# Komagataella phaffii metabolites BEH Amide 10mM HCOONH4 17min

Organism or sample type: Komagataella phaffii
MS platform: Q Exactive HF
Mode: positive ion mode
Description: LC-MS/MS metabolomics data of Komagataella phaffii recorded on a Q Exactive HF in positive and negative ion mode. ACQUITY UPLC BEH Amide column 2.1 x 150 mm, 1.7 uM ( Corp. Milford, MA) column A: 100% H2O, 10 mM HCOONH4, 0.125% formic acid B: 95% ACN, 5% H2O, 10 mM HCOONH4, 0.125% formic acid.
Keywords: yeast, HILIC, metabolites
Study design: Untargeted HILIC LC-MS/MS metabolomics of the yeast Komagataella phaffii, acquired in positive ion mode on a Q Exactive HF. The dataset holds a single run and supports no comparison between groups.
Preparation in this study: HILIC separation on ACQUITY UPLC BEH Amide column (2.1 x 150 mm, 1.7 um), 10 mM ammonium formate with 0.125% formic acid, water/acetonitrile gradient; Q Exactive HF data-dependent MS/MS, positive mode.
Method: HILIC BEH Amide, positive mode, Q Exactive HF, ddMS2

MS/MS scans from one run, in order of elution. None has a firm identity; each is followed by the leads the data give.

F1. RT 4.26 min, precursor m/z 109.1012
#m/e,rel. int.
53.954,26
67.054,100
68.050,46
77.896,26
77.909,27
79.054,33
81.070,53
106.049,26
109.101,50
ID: Ion formula C8H13+; adduct and structure open. This scan alone may not settle the call.
Fragment ions: m/z 109.101 C8H13+ (precursor); m/z 81.070 C6H9+ loss of C2H4; m/z 79.054 C6H7+ loss of C2H6; m/z 67.054 C5H7+ loss of C3H6

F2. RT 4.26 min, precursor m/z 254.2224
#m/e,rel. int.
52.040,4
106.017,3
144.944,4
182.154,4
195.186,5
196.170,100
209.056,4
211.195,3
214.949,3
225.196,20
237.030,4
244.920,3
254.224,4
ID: Tentative formulas, best first: C14H28N3O+, score 0.56. Assuming C14H28N3O+: assigned ions: 225.196 C13H25N2O+, 196.170 C12H22NO+, 195.186 C12H23N2+, 182.154 C11H20NO+. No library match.

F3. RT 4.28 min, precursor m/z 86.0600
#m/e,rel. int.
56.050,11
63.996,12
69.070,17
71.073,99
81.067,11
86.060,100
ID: C4H8NO+; most likely C4H7NO as [M+H]+. No structure assigned.

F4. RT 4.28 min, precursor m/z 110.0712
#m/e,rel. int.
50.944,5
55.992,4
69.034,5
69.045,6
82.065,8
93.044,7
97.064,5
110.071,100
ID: Ion formula C5H8N3+; adduct and structure open.

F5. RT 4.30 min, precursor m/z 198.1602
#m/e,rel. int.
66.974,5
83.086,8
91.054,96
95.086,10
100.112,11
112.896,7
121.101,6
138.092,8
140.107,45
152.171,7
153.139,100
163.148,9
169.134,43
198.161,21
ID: Losses from the precursor: CH3NO to 153.139. Tentative formulas, best first: C10H20N3O+, score 0.81. Top candidate: [M+H]+ of C10H19N3O. Assuming C10H20N3O+: fragments: 169.134 C9H17N2O+, 153.139 C9H17N2+, 140.107 C8H14NO+, 138.092 C8H12NO+, 121.101 C9H13+, 100.112 C6H14N+, 95.086 C7H11+, 91.054 C7H7+, 83.086 C6H11+. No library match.

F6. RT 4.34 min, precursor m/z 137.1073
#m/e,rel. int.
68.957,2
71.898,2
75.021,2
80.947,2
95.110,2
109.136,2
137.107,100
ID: C8H13N2+; most likely C8H12N2 as [M+H]+. No structure assigned.

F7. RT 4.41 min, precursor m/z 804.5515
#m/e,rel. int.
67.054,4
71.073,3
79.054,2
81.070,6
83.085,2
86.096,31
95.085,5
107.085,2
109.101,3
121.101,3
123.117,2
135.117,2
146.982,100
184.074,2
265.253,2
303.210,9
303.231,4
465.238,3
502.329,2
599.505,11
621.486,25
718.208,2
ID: Tentatively the lipid PC 36:4 (C44H80NO8P, [M+Na]+).
Fragment ions: m/z 599.505 C39H67O4+; m/z 146.982 C2H5NaO4P+; m/z 95.085 C7H11+; m/z 86.096 C5H12N+; m/z 81.070 C6H9+; m/z 67.054 C5H7+

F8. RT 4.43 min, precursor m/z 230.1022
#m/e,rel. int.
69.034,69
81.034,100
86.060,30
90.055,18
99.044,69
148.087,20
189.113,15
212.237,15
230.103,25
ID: Tentative composition C10H16NO5+.
Fragment ions: m/z 230.103 C10H16NO5+ (precursor); m/z 99.044 C5H7O2+ loss of C5H9NO3; m/z 90.055 C3H8NO2+ loss of C7H8O3; m/z 86.060 C4H8NO+ loss of C6H8O4; m/z 81.034 C5H5O+ loss of C5H11NO4; m/z 69.034 C4H5O+ loss of C6H11NO4
Ranked candidates for C10H15NO5 [M+H]+: CCOC(=O)NC1C2CC(=O)C(O2)C1OC 0.27; something else 0.73

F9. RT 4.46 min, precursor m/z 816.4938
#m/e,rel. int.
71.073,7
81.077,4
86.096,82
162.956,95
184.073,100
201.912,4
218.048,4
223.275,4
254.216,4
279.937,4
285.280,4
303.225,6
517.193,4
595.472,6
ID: Tentative composition C42H77KNNaO8P+. Another ion of the same compound would help confirm this.
Fragment ions: m/z 86.096 C5H12N+

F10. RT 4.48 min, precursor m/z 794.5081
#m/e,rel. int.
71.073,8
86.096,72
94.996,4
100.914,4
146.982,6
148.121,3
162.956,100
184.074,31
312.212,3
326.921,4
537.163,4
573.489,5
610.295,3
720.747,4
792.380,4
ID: Probably PC 34:3, C42H78NO8P, as [M+K]+.
Fragment ions: m/z 573.489 C37H65O4+; m/z 162.956 C2H5KO4P+; m/z 86.096 C5H12N+

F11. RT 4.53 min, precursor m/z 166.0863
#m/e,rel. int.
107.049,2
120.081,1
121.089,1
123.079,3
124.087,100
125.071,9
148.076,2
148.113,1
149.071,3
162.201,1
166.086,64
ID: Tentative composition C9H12NO2+. The call may need more than this one scan.

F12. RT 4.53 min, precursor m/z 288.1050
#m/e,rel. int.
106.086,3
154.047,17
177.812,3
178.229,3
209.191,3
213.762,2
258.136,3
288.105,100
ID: By mass alone: 106.086 C4H12NO2+. Tentative formulas, best first: C10H19NNaO7+, score 0.08. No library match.

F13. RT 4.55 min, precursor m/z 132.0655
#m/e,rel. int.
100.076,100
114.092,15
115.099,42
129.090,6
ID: Ion formula C5H10NO3+; adduct and structure open.

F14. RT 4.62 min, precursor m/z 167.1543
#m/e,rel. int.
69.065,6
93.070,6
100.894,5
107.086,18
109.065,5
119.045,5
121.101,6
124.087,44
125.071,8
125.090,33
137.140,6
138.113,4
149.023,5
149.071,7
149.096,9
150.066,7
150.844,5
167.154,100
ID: Tentative composition C10H19N2+. The call may need more than this one scan.

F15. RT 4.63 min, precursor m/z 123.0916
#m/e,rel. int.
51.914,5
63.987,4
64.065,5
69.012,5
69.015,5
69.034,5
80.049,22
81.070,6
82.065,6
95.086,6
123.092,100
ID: By mass alone: 95.086 C7H11+, 82.065 C5H8N+, 81.070 C6H9+, 80.049 C5H6N+. Tentative formulas, best first: C7H11N2+, score 0.30. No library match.

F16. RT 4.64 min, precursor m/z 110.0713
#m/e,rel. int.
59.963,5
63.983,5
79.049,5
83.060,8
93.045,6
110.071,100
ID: [M+H]+ of C5H7N3; best candidate, uncertain: 2,3-Diaminopyridine, Nc1cccnc1N.

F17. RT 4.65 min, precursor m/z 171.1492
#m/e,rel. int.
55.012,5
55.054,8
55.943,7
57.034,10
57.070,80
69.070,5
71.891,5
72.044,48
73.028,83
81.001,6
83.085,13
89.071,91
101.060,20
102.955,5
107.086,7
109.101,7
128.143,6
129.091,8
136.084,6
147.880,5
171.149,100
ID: C9H19N2O+; most likely C9H18N2O as [M+H]+. No structure assigned.
Fragment ions: m/z 171.149 C9H19N2O+ (precursor); m/z 128.143 C8H18N+ loss of HNCO; m/z 109.101 C8H13+ loss of CH6N2O; m/z 107.086 C8H11+ loss of CH8N2O; m/z 89.071 C3H9N2O+ loss of C6H10; m/z 83.085 C6H11+ loss of C3H8N2O; m/z 72.044 C3H6NO+ loss of C6H13N; m/z 69.070 C5H9+ loss of C4H10N2O; m/z 57.070 C4H9+ loss of C5H10N2O; m/z 57.034 C3H5O+ loss of C6H14N2; m/z 55.054 C4H7+ loss of C5H12N2O
Ranked candidates for C9H18N2O [M+H]+: 3-Cyclohexyl-1,1-dimethylurea, CN(C)C(=O)NC1CCCCC1 0.14; something else 0.86

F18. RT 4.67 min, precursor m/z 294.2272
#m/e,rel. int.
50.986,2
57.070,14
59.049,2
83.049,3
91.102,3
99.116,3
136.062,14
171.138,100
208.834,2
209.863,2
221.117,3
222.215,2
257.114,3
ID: Ion formula C14H32NO5+; adduct and structure open. Some main peaks are unassigned, so the spectrum may be mixed.

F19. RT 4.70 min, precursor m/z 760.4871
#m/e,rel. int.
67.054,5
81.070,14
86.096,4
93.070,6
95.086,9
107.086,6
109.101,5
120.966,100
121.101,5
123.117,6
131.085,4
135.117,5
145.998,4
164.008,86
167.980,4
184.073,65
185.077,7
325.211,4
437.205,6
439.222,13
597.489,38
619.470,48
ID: Tentative composition C41H72NNaO8P+. Class: Glycerophospholipids.
Fragment ions: m/z 597.489 C39H65O4+ loss of C2H7NNaO4P; m/z 439.222 C21H37NaO6P+; m/z 164.008 C2H8NNaO4P+; m/z 135.117 C10H15+; m/z 123.117 C9H15+; m/z 121.101 C9H13+; m/z 109.101 C8H13+; m/z 107.086 C8H11+; m/z 95.086 C7H11+; m/z 93.070 C7H9+; m/z 86.096 C5H12N+; m/z 81.070 C6H9+; m/z 67.054 C5H7+

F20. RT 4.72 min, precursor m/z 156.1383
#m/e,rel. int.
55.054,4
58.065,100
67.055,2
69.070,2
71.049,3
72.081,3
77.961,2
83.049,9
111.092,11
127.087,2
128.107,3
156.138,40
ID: [M+H]+ of C9H17NO; a weak lead is Triacetonamine, CC1(C)CC(=O)CC(C)(C)N1 or something close to it. Class: Piperidines.
Fragment ions: m/z 156.138 C9H18NO+ (precursor); m/z 83.049 C5H7O+ loss of C4H11N; m/z 58.065 C3H8N+ loss of C6H10O
Ranked candidates for C9H17NO [M+H]+: Triacetonamine, CC1(C)CC(=O)CC(C)(C)N1 0.42; something else 0.58

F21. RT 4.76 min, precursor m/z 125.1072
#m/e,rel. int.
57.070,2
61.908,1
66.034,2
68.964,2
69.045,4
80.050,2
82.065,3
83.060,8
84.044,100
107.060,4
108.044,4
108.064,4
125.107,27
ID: Tentative composition C7H13N2+.

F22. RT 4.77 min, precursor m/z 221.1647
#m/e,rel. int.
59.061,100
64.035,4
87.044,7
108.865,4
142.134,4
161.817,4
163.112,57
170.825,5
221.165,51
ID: C13H21N2O+; most likely C13H20N2O as [M+H]+. No structure assigned.
Fragment ions: m/z 221.165 C13H21N2O+ (precursor); m/z 163.112 C11H15O+ loss of C2H6N2; m/z 59.061 C2H7N2+ loss of C11H14O
